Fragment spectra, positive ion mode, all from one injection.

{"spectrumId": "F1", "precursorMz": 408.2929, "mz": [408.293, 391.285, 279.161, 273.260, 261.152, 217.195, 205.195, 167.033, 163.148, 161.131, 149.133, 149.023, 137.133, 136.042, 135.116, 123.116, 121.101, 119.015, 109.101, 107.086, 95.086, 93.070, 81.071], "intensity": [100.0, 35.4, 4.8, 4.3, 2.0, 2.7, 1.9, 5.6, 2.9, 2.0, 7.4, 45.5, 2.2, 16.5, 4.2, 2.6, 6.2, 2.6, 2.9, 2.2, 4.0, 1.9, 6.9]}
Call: C24H42NO2S+; most likely C24H41NO2S as [M+H]+. No structure assigned. It comes off at 204 s.

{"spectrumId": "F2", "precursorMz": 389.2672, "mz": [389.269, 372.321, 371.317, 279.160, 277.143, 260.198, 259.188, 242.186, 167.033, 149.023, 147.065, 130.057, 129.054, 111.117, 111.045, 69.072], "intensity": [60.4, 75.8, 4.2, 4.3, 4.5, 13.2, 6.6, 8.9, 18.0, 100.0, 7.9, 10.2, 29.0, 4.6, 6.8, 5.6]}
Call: [M+H]+ of C24H36O4; a weak lead is 2-O-(2-cyclohexylethyl) 1-O-octyl benzene-1,2-dicarboxylate, CCCCCCCCOC(=O)c1ccccc1C(=O)OCCC1CCCCC1 or something close to it. Likely class: Benzene and substituted derivatives. It comes off at 210 s.
Fragment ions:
- 111.045 C6H7O2+
- 111.117 C8H15+
- 129.054 C6H9O3+
- 147.065 C6H11O4+
- 149.023 C8H5O3+
- 277.143 C16H21O4+
- 279.160 C16H23O4+
- 389.269 C24H37O4+ (precursor)
Structure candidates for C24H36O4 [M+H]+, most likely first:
- 2-O-(2-cyclohexylethyl) 1-O-octyl benzene-1,2-dicarboxylate, CCCCCCCCOC(=O)c1ccccc1C(=O)OCCC1CCCCC1: 0.14
- 2-[(E)-hexadec-7-enoxy]carbonylbenzoic acid, CCCCCCCCC=CCCCCCCOC(=O)c1ccccc1C(=O)O: 0.11
- other: 0.75

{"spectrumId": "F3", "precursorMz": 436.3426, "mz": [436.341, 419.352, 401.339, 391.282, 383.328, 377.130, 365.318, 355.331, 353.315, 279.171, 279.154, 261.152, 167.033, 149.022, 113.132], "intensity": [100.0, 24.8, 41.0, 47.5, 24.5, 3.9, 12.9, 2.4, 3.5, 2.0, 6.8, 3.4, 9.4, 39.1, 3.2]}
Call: Ion formula C26H46NO4+; adduct and structure open. A better scan would help confirm this. It comes off at 212 s.

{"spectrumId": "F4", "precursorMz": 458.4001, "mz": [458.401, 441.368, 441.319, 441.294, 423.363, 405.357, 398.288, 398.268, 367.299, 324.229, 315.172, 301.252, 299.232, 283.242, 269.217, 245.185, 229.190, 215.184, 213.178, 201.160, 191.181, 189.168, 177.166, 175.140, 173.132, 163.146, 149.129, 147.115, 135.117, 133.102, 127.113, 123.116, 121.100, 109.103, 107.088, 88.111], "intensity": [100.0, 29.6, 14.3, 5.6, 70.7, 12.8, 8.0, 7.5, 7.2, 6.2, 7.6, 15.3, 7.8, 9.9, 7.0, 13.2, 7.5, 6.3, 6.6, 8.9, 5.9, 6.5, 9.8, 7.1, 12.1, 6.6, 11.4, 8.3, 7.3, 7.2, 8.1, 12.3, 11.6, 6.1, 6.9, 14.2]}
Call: Best ion formula, uncertain: C30H52NO2+. A better scan would help confirm this. It comes off at 218 s.

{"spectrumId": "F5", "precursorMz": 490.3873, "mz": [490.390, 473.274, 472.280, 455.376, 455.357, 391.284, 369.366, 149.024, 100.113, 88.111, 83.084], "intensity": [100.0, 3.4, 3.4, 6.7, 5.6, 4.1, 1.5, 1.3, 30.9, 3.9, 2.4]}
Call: Best ion formula, uncertain: C30H52NO4+. A better scan would help confirm this. It comes off at 218 s.
Fragment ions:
- 88.111 C5H14N+
- 100.113 C6H14N+
- 149.024 C8H5O3+
- 391.284 C24H39O4+
- 455.376 C30H49NO2+•
- 490.390 C30H52NO4+ (precursor)

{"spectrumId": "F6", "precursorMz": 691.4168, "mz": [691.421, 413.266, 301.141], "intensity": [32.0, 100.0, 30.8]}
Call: Best ion formula, uncertain: C40H60NaO8+. It comes off at 219 s.
Fragment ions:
- 301.141 C16H22NaO4+
- 413.266 C24H38NaO4+
- 691.421 C40H60NaO8+ (precursor)

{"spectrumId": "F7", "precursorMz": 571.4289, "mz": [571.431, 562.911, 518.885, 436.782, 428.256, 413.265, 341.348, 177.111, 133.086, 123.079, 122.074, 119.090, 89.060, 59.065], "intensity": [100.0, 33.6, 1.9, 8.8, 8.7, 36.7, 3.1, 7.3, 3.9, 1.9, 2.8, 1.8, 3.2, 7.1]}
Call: Small ions: 133.086 C6H13O3+, 89.060 C4H9O2+. No confident formula. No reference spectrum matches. It comes off at 221 s.

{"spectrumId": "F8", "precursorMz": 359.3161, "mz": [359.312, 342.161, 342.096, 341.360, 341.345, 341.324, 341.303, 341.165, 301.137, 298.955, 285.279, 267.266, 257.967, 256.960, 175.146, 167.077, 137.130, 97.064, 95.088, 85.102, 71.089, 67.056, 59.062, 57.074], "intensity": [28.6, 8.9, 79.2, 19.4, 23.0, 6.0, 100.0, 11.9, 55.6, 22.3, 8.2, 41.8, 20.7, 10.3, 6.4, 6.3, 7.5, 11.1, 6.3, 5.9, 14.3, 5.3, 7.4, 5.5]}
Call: Ion formula C21H43O4+; adduct and structure open. A better scan would help confirm this. It comes off at 222 s.

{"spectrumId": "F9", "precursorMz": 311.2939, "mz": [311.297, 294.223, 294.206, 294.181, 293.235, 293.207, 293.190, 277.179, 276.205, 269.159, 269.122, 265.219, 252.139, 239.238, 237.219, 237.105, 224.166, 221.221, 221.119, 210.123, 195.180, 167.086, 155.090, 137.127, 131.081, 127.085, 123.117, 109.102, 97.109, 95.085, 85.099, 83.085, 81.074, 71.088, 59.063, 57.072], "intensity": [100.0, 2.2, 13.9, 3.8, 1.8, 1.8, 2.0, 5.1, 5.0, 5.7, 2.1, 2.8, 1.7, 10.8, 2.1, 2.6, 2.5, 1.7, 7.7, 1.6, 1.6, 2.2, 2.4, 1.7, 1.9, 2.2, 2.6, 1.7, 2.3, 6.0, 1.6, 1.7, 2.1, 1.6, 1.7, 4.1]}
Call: Small ions: 123.117 C9H15+, 109.102 C8H13+, 95.085 C7H11+, 83.085 C6H11+. No confident formula. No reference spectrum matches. It comes off at 236 s.

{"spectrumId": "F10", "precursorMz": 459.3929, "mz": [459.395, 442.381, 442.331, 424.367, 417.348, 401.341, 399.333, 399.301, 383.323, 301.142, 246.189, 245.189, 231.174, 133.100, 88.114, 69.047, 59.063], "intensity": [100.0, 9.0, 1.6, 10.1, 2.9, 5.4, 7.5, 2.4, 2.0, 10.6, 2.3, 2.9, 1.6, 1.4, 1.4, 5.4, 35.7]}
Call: Best ion formula, uncertain: C29H51N2O2+. This ion alone may not settle the call. It comes off at 249 s.

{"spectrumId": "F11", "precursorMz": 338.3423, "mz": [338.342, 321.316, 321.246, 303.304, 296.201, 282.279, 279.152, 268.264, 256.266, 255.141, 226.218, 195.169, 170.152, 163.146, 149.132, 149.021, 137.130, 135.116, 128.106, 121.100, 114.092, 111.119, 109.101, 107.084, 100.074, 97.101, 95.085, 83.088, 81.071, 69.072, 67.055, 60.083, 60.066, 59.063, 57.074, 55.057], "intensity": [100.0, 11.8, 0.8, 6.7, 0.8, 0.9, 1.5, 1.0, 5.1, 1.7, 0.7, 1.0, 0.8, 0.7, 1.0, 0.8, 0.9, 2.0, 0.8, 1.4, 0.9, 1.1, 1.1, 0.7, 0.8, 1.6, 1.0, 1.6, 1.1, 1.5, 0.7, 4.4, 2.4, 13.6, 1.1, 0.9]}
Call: Ion formula C22H44NO+; adduct and structure open. It comes off at 254 s.

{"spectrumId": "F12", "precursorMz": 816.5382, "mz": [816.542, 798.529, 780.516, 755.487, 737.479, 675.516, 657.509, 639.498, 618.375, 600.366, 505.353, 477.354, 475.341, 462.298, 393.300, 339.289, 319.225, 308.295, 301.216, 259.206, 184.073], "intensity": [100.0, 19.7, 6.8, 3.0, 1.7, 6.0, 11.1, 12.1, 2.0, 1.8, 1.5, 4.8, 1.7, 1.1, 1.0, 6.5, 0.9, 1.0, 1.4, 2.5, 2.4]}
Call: Best ion formula, uncertain: C43H79NO11P+. It comes off at 258 s.
Fragment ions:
- 184.073 C5H15NO4P+
- 259.206 C18H27O+
- 301.216 C20H29O2+
- 308.295 C20H38NO+
- 319.225 C20H31O3+
- 339.289 C21H39O3+
- 393.300 C24H41O4+
- 462.298 C23H45NO6P+
- 475.341 C29H47O5+
- 477.354 C29H49O5+
- 505.353 C30H49O6+
- 600.366 C31H55NO8P+
- 618.375 C31H57NO9P+
- 675.516 C41H71O7+
- 755.487 C41H72O10P+
- 780.516 C43H75NO9P+
- 798.529 C43H77NO10P+
- 816.542 C43H79NO11P+ (precursor)

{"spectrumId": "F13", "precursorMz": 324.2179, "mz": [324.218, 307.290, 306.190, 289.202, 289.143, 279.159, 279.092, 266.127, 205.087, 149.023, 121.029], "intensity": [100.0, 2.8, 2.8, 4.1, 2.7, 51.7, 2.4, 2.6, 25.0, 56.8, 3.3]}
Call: Ion formula C18H30NO4+; adduct and structure open. A better scan would help confirm this. It comes off at 259 s.
Fragment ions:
- 121.029 C7H5O2+
- 149.023 C8H5O3+
- 279.159 C16H23O4+
- 324.218 C18H30NO4+ (precursor)

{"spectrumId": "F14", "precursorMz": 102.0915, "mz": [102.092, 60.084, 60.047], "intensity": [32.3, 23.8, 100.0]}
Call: Best ion formula, uncertain: C5H12NO+. It comes off at 261 s.

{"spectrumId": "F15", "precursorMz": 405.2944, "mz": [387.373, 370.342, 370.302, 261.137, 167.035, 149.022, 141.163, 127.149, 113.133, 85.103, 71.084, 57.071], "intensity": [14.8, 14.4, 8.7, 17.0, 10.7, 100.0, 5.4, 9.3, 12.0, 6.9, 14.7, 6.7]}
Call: Small ions: 127.149 C9H19+, 113.133 C8H17+. No confident formula. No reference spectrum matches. It comes off at 262 s.

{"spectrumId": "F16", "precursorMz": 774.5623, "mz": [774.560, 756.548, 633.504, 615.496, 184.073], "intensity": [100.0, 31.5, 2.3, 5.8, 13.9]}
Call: Best ion formula, uncertain: C42H81NO9P+. It comes off at 263 s.

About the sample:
Organism: Homo sapiens
This injection: medium: delipidated serum DMEM; dose: 200 µM oleate for 24 h; material: HuH-7_Lok liver cell line cells; treatment: BSA-oleate; genotype: vector control; strain: HuH-7_Lok
Study: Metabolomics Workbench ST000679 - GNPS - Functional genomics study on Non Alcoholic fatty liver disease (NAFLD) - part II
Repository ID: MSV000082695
